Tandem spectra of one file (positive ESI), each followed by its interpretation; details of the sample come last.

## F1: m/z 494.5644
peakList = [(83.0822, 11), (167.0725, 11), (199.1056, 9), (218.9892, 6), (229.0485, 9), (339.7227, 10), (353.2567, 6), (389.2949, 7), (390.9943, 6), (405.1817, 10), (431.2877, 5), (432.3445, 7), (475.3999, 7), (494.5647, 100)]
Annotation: Best ion formula, uncertain: C34H72N+. A better scan would help confirm this. It comes off at 7.9 min.

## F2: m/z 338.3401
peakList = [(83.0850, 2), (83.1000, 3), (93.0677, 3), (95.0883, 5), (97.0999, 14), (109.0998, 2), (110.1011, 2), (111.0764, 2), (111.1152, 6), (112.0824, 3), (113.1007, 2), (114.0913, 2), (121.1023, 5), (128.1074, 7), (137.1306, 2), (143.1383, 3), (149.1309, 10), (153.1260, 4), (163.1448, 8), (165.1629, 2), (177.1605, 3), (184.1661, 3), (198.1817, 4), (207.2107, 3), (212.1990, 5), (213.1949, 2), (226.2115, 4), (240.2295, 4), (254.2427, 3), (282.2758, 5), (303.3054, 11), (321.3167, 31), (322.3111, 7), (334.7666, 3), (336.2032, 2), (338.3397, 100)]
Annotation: The ion is C22H44NO+. A better scan would help confirm this. It comes off at 8.3 min.

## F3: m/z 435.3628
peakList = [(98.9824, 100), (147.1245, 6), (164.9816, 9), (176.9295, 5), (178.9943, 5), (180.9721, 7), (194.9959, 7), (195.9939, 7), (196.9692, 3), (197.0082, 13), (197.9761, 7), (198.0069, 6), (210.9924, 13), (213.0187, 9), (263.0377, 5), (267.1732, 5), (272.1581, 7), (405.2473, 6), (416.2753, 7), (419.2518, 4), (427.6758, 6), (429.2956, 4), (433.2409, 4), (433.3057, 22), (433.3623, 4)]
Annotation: The ion is C24H52O4P+. A better scan would help confirm this. Some main peaks are unassigned, so the spectrum may be mixed. It comes off at 8.3 min.

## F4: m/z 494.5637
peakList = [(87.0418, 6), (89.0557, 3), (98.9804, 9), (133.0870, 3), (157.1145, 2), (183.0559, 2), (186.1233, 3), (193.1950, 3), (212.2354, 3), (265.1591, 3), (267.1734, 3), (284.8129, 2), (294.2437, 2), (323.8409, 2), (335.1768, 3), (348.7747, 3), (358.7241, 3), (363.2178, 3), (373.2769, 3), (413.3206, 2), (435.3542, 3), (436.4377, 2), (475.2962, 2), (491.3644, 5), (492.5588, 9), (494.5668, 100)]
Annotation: Best ion formula, uncertain: C34H72N+. A better scan would help confirm this. It comes off at 8.7 min.

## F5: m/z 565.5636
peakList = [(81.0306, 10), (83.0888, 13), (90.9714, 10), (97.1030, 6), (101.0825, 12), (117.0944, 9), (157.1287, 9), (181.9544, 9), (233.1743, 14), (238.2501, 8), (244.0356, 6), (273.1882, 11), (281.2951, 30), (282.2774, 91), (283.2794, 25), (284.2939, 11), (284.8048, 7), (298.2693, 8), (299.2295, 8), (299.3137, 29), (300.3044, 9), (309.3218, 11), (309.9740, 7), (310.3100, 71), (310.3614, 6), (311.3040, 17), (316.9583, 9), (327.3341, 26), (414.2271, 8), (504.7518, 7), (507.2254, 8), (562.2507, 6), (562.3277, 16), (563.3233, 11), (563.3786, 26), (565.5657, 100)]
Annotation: [M+H]+ of C36H72N2O2; a weak lead is N-[2-(hexadecanoylamino)ethyl]octadecanamide, CCCCCCCCCCCCCCCCCC(=O)NCCNC(=O)CCCCCCCCCCCCCCC or something close to it. A better scan would help confirm this. Estimated probability 0.68. It comes off at 8.8 min.
Chance of each structure for C36H72N2O2 [M+H]+: 0.68 N-[2-(hexadecanoylamino)ethyl]octadecanamide, CCCCCCCCCCCCCCCCCC(=O)NCCNC(=O)CCCCCCCCCCCCCCC | 0.32 none of these
Peak formulas, by exact mass: 281.2951: C18H37N2+ | 282.2774: C18H36NO+ | 284.2939: C18H38NO+ | 310.3100: C20H40NO+ | 311.3040: C19H39N2O+ | 565.5657: C36H73N2O2+ precursor

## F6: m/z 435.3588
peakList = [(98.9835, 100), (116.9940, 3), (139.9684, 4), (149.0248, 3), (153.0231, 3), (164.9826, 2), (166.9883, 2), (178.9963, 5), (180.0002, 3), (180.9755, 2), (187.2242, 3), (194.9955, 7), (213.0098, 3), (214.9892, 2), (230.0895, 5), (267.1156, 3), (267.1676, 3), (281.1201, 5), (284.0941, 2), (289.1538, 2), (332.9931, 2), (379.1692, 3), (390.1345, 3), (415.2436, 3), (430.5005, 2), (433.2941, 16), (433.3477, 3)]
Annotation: [M+H]+ of C24H51O4P; best candidate, uncertain: Tris(2-ethylhexyl)phosphate, CCCCC(CC)COP(=O)(OCC(CC)CCCC)OCC(CC)CCCC. Class: Organic phosphoric acids and derivatives. Estimated probability 0.64. It comes off at 8.8 min.
Chance of each structure for C24H51O4P [M+H]+: 0.64 Tris(2-ethylhexyl)phosphate, CCCCC(CC)COP(=O)(OCC(CC)CCCC)OCC(CC)CCCC | 0.08 dodecyl dihexyl phosphate, CCCCCCCCCCCCOP(=O)(OCCCCCC)OCCCCCC | 0.06 trioctyl phosphate, CCCCCCCCOP(=O)(OCCCCCCCC)OCCCCCCCC | 0.03 didodecyl hydrogen phosphate, CCCCCCCCCCCCOP(=O)(O)OCCCCCCCCCCCC | 0.19 none of these
Peak formulas, by exact mass: 98.9835: H4O4P+

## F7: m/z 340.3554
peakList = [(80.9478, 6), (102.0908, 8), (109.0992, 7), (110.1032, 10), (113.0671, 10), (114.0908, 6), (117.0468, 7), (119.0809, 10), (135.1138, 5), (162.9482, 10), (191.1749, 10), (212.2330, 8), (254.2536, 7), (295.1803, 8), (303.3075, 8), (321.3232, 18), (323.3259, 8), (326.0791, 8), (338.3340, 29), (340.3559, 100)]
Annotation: Best ion formula, uncertain: C22H46NO+. A better scan would help confirm this. It comes off at 8.9 min.

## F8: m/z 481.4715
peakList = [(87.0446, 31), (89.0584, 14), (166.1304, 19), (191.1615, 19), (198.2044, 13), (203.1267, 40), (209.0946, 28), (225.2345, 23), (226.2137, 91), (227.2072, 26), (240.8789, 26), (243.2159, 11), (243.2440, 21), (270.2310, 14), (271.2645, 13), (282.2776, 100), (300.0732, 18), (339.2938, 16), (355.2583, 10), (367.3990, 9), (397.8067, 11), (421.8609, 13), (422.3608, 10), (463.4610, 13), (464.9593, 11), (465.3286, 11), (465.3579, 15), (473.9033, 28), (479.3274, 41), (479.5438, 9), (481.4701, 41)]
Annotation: The ion is C30H61N2O2+. A better scan would help confirm this. It comes off at 9.1 min.

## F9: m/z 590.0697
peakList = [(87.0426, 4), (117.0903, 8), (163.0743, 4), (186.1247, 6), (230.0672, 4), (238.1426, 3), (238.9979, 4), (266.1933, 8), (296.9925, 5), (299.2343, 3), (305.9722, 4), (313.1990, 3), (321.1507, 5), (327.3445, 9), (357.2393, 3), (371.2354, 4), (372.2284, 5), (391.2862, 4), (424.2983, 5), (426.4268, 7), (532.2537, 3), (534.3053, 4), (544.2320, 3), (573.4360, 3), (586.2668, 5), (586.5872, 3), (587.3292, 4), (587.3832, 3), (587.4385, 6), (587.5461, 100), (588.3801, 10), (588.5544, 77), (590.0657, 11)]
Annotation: Reads as inorganic or metal-containing ion. Estimated probability 0.80. It comes off at 9.1 min.

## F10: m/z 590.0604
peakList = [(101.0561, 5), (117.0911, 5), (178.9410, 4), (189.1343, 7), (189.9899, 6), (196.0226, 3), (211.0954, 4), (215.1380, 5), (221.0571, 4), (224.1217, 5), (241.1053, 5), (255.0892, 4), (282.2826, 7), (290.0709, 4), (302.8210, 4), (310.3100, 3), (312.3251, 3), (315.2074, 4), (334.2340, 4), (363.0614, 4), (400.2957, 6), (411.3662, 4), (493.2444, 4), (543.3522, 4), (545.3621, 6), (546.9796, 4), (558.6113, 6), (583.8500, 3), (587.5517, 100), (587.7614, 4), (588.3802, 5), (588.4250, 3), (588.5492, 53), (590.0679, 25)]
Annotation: Reads as inorganic or metal-containing ion. Estimated probability 0.80. It comes off at 9.2 min.

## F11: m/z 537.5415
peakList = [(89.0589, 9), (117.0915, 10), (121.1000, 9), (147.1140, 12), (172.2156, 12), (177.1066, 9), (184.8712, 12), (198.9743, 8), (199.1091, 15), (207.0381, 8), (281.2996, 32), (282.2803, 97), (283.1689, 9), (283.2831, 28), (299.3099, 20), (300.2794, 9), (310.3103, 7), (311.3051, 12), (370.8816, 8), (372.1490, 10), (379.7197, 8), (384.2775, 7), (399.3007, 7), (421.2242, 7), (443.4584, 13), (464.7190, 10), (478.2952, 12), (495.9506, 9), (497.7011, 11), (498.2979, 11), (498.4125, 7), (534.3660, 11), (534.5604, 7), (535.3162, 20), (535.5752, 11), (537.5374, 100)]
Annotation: Small ions: 117.0915 C6H13O2+, 89.0589 C4H9O2+. Formula: undetermined. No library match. It comes off at 9.2 min.

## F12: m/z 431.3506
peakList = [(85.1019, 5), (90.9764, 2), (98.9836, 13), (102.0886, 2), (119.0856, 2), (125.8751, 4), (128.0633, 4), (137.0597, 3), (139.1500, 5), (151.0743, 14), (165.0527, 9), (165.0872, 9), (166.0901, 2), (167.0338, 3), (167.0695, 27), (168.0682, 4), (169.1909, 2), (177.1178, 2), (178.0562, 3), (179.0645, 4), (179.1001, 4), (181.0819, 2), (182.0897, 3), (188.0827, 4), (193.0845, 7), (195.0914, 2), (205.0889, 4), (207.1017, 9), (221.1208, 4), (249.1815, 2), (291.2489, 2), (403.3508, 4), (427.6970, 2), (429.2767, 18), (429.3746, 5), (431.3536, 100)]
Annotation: Best ion formula, uncertain: C28H47O3+. It comes off at 9.2 min.

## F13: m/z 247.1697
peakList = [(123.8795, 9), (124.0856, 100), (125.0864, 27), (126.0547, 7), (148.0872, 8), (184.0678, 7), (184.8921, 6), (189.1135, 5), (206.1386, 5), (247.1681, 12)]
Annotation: Best ion formula, uncertain: C16H23O2+. A better scan would help confirm this. Some main peaks are unassigned, so the spectrum may be mixed. It comes off at 9.3 min.

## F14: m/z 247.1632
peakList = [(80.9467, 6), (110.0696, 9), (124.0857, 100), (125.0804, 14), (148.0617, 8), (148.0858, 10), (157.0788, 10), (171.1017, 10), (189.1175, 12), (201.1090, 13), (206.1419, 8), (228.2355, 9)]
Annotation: Possibly a dimer of the ion at 124.0857. Formula: undetermined. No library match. It comes off at 9.4 min.

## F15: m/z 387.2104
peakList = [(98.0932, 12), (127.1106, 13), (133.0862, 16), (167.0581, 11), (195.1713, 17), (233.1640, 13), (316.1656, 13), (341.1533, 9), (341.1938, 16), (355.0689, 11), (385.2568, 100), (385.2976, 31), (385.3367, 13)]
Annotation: Best ion formula, uncertain: C22H31N2O2S+. A better scan would help confirm this. It comes off at 9.5 min.

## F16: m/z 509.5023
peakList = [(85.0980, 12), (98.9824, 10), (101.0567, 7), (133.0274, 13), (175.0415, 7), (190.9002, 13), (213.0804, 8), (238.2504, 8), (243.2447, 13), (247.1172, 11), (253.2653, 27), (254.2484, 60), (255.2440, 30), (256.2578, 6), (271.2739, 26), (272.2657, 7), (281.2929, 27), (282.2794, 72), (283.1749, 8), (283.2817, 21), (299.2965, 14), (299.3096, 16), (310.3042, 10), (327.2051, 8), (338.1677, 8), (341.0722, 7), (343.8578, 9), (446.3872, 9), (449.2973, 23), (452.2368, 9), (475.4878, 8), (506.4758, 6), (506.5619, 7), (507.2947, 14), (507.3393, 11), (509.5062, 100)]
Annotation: Best ion formula, uncertain: C32H65N2O2+. A better scan would help confirm this. It comes off at 9.7 min.

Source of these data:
Instrument: maXis
Study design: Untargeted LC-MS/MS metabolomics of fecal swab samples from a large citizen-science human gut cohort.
Sample metadata: run type: blank
Study: AmericanGut3K dataset
Keywords: Fecal
